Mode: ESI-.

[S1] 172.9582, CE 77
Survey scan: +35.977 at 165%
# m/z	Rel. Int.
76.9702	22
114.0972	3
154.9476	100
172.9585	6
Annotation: Ion formula probably C2H5O5S2-. A better scan would help confirm this. Retention time: 15.5 min.
Peak formulas, by exact mass: 76.9702 CHO2S-; 154.9476 C2H3O4S2-; 172.9585 precursor

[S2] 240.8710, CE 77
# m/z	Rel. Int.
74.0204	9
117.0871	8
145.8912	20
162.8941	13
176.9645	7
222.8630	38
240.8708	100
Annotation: Likely inorganic or metal-containing ion. Retention time: 15.5 min.

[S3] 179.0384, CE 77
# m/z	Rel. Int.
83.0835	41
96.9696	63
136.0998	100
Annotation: Ion formula probably C6H11O4S-. This ion alone may not settle the call. Some main peaks are unassigned, so the spectrum may be mixed. The spectrum may be mixed. Retention time: 15.5 min.

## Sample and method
MS platform: Thermo Orbitrap Exploris 240
Preparation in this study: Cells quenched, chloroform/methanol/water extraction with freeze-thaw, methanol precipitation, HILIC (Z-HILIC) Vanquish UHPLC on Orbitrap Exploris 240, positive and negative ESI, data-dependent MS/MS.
Run type: pooled QC
This injection: material: Bacterial cells
Title: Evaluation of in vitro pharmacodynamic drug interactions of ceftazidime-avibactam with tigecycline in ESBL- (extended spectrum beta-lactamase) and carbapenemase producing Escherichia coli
